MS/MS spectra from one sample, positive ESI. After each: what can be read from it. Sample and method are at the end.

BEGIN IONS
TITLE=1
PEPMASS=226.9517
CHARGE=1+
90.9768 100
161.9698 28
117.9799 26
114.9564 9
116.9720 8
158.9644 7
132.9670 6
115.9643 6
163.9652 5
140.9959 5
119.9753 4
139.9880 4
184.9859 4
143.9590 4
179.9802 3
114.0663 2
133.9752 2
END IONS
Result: Likely inorganic or metal-containing ion. Confidence 0.80. Elutes at 398 s.

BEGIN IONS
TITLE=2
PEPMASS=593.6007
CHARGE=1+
310.3099 100 C20H40NO+
309.3264 28 C20H41N2+
327.3366 20 C20H43N2O+
224.0294 10
593.5974 6 precursor
311.3138 6
END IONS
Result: [M+H]+ of C38H76N2O2; probably CCCCCCCCCCCCCCCCCC(=O)NCCNC(=O)CCCCCCCCCCCCCCCCC or a near isomer. Class: Fatty Acyls. Confidence 0.75. Elutes at 411 s.
Possible structures for C38H76N2O2 [M+H]+ (probability): CCCCCCCCCCCCCCCCCC(=O)NCCNC(=O)CCCCCCCCCCCCCCCCC 0.75 | none of these 0.25

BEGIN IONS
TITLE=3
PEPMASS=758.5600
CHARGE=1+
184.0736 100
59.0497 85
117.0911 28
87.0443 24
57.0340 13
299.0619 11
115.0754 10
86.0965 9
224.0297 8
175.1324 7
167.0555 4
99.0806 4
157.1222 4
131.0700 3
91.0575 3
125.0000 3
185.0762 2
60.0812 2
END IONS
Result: Small ions: 87.0443 C4H7O2+, 86.0965 C5H12N+, 59.0497 C3H7O+, 57.0340 C3H5O+. Elutes at 403 s.

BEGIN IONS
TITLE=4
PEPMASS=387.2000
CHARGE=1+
387.1995 100 precursor
341.1956 15 C16H30NaO6+ loss of CH2O2
64.9779 4
89.0598 4 C4H9O2+
283.1519 3 C13H24NaO5+ loss of C4H8O3
224.0303 2
301.2905 2
191.0270 2
360.3537 2
102.8705 2
250.2889 2
65.0961 2
END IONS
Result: C17H32NaO8+; most likely C17H32O8 as [M+Na]+. No structure assigned. Another ion of the same compound would help confirm this. Confidence 0.80. Elutes at 389 s.

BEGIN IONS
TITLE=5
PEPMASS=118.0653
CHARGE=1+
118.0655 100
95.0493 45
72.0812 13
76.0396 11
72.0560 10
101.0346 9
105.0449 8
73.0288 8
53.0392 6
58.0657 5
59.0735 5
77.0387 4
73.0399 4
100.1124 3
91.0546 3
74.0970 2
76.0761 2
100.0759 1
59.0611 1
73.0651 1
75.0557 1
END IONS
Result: The ion is C8H8N+. Elutes at 409 s.

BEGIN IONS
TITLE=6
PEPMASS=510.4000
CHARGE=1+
73.0289 100 C3H5O2+
89.0598 92 C4H9O2+
133.0860 81 C6H13O3+
71.0860 53 C5H11+
283.1748 46 C12H27O7+
57.0704 43 C4H9+
224.0303 38
57.0341 36 C3H5O+
177.1124 28 C8H17O4+
85.1014 15 C6H13+
309.0821 8
115.0759 8 C6H11O2+
87.0445 7 C4H7O2+
334.9663 7
313.3691 6
59.0498 6 C3H7O+
120.1284 6
176.8134 6
144.1316 5
END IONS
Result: C26H56NO8+; most likely C26H52O8 as [M+NH4]+. No structure assigned. Confidence 0.89. Elutes at 401 s.
Possible structures for C26H52O8 [M+NH4]+ (probability): CCCCCCCCCCCCCC(=O)OCCOCCOCCOCCOCCOCCO 0.30 | none of these 0.70

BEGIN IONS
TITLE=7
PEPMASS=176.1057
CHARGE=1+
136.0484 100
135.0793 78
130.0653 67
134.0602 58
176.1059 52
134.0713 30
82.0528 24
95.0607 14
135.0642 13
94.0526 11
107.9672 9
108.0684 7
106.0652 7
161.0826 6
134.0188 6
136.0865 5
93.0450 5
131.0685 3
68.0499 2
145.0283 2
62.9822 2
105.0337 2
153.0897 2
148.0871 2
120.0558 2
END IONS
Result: Tentative composition C9H15NNaO+. Another ion of the same compound would help confirm this. Some main peaks are unassigned, so the spectrum may be mixed. Elutes at 406 s.

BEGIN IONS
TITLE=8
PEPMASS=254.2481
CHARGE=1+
209.0966 100
254.2481 91 precursor
105.0336 54
212.2378 44 C14H30N+ loss of C2H2O
69.0703 35 C5H9+ loss of C11H23NO
83.0858 29 C6H11+ loss of C10H21NO
60.0450 24 C2H6NO+ loss of C14H26
97.1014 22 C7H13+ loss of C9H19NO
111.1171 21 C8H15+ loss of C8H17NO
57.0705 14 C4H9+ loss of C12H23NO
125.1328 12 C9H17+ loss of C7H15NO
118.9720 12
55.0547 11 C4H7+ loss of C12H25NO
177.0549 10
71.0860 6 C5H11+ loss of C11H21NO
219.1390 6
87.0442 6
67.0546 4 C5H7+ loss of C11H25NO
214.0870 4
195.2116 4 C14H27+ loss of C2H5NO
93.0704 4
133.1021 4
173.1327 3
71.0496 3
201.1273 3
81.0702 3
58.0655 3
130.0506 3
END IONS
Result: C16H32NO+; most likely C16H31NO as [M+H]+. No structure assigned. A better scan would help confirm this. Confidence 0.75. Elutes at 398 s.

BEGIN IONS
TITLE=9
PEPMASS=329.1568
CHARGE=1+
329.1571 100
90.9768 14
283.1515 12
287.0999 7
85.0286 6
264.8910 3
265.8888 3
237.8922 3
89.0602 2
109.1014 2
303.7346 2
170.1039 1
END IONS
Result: Tentative composition C14H26NaO7+. Another ion of the same compound would help confirm this. Elutes at 412 s.

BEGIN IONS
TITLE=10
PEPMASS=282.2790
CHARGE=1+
242.2845 100
282.2787 75 precursor
240.2690 31 C16H34N+ loss of C2H2O
57.0705 26 C4H9+
69.0703 24 C5H9+
83.0858 24 C6H11+ loss of C12H25NO
71.0860 20 C5H11+
97.1014 20 C7H13+ loss of C11H23NO
60.0449 13 C2H6NO+
111.1170 13 C8H15+ loss of C10H21NO
150.0776 11
85.1014 11 C6H13+ loss of C12H23NO
55.0549 9 C4H7+
89.0599 9
224.0299 8
125.1320 3
259.9004 3
81.0701 2
241.0438 2
64.9781 2
90.9771 2
259.2260 2
145.1018 2
95.0857 2
133.0863 2
END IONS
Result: Tentative composition C18H36NO+. Possibly formed in the source. Confidence 0.61. Elutes at 407 s.

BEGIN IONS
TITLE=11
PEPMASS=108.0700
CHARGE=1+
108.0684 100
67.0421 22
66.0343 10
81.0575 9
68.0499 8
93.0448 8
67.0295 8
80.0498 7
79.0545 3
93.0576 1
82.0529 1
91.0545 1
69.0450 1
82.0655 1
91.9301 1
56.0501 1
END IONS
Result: Small ions: 93.0448 C5H5N2+, 80.0498 C5H6N+, 79.0545 C6H7+, 68.0499 C4H6N+, 67.0295 C3H3N2+, 66.0343 C4H4N+. Elutes at 402 s.

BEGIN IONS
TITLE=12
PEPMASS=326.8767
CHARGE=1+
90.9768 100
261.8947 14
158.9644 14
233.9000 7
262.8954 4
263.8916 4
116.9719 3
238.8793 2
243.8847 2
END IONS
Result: Likely inorganic or metal-containing ion. Confidence 0.80. Elutes at 408 s.

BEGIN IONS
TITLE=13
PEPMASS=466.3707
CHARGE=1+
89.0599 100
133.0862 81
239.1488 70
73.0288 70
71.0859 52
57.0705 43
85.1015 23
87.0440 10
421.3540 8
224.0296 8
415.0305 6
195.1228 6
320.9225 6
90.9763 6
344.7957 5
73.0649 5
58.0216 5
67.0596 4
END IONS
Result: Small ions: 133.0862 C6H13O3+, 89.0599 C4H9O2+, 87.0440 C4H7O2+, 85.1015 C6H13+, 73.0288 C3H5O2+, 71.0859 C5H11+, 57.0705 C4H9+. Commonly read as 133.0862 (polyethylene glycol unit), 89.0599 (polyethylene glycol unit), though other structures fit. Elutes at 403 s.

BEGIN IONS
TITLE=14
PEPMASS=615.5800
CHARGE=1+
615.5808 100 precursor
87.0443 38 C4H7O2+
59.0498 10 C3H7O+
88.0476 6
57.0341 2 C3H5O+
64.9779 2
86.1151 1
600.3856 1
583.1716 1
224.0321 1
89.0599 1
117.0912 1
308.7478 1
242.2659 1
END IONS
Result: Tentatively CCCCCCCCCCCCCCCCCC(=O)NCCNC(=O)CCCCCCCCCCCCCCCCC or a related isomer (C38H76N2O2, [M+Na]+). Another ion of the same compound would help confirm this. Confidence 0.54. Elutes at 408 s.

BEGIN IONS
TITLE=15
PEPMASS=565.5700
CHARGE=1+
282.2787 100 C18H36NO+
310.3098 90 C20H40NO+
281.2950 34 C18H37N2+
309.3260 28 C20H41N2+
299.3060 24 C18H39N2O+
327.3360 22 C20H43N2O+
565.5677 11 precursor
283.2812 9
59.0498 8 C3H7O+
311.3136 7
224.0285 6
328.3415 3
87.0442 3
225.0335 2
64.9780 2
END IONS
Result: [M+H]+ of C36H72N2O2; probably N-[2-(hexadecanoylamino)ethyl]octadecanamide, CCCCCCCCCCCCCCCCCC(=O)NCCNC(=O)CCCCCCCCCCCCCCC or a near isomer. Class: Fatty Acyls. Confidence 0.73. Elutes at 404 s.
Possible structures for C36H72N2O2 [M+H]+ (probability): N-[2-(hexadecanoylamino)ethyl]octadecanamide, CCCCCCCCCCCCCCCCCC(=O)NCCNC(=O)CCCCCCCCCCCCCCC 0.73 | none of these 0.27

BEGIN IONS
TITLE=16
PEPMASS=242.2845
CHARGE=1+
242.2845 100 precursor
57.0705 33 C4H9+ loss of C12H27N
71.0860 26 C5H11+ loss of C11H25N
85.1014 17 C6H13+ loss of C10H23N
130.0500 5
202.0470 4
59.0609 3
106.9508 3
161.0964 2
189.0910 2
220.1202 1
161.0833 1
84.0444 1
207.1021 1
202.1076 1
178.9595 1
69.0702 1
147.0794 1
225.1134 1
END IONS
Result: The ion is C16H36N+. Class: Organonitrogen compounds. A better scan would help confirm this. Confidence 0.98. Elutes at 388 s.

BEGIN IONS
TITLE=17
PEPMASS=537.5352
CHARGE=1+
282.2788 100 C18H36NO+
281.2950 25 C18H37N2+
299.3054 24 C18H39N2O+
283.2837 7
537.5388 6 precursor
END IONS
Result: Tentatively N-[2-(hexadecanoylamino)ethyl]hexadecanamide, CCCCCCCCCCCCCCCC(=O)NCCNC(=O)CCCCCCCCCCCCCCC or a related isomer (C34H68N2O2, [M+H]+). Class: Fatty Acyls. Confidence 0.68. Elutes at 393 s.
Possible structures for C34H68N2O2 [M+H]+ (probability): N-[2-(hexadecanoylamino)ethyl]hexadecanamide, CCCCCCCCCCCCCCCC(=O)NCCNC(=O)CCCCCCCCCCCCCCC 0.68 | none of these 0.32

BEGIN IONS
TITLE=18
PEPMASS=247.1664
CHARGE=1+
124.0871 100 C6H10N3+ loss of C6H9N3
91.0543 31 C7H7+ loss of C5H12N6
129.0659 23
84.0446 16
136.0758 12
207.1107 9
148.0869 3
83.0607 3
102.0551 2
247.1659 2 precursor
165.1143 2
206.1403 2
125.0902 2
130.0501 2
END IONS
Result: Tentative composition C12H19N6+. This spectrum alone may not be enough to confirm it. Confidence 0.77. Elutes at 408 s.

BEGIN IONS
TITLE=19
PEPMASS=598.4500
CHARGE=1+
73.0289 100 C3H5O2+
89.0597 62 C4H9O2+
133.0858 57 C6H13O3+
90.9766 46
226.9515 33
57.0705 31 C4H9+
158.9644 29
59.0496 27 C3H7O+
177.1121 25 C8H17O4+
71.0860 25 C5H11+
85.1014 14 C6H13+
224.0295 13
57.0340 12 C3H5O+
117.0913 10 C6H13O2+
175.1328 7 C9H19O3+
272.9698 7
368.3811 7
594.5247 7
168.0105 7
64.9778 6
90.9371 5
END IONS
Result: C30H64NO10+; most likely C30H60O10 as [M+NH4]+. No structure assigned. A better scan would help confirm this. Confidence 0.74. Elutes at 402 s.
Possible structures for C30H60O10 [M+NH4]+ (probability): CCCCCCCCCCCCCC(=O)OCCOCCOCCOCCOCCOCCOCCOCCO 0.34 | none of these 0.66

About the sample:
Source: Homo sapiens
Acquired on: Q Exactive
Preparation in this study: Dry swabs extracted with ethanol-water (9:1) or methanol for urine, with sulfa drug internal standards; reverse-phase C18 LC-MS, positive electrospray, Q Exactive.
Method: C18 positive ESI, Q Exactive
Clinical group: healthy
Extract: methanol
Material: urine
Study: Amerindians UrbanizationGradient
MassIVE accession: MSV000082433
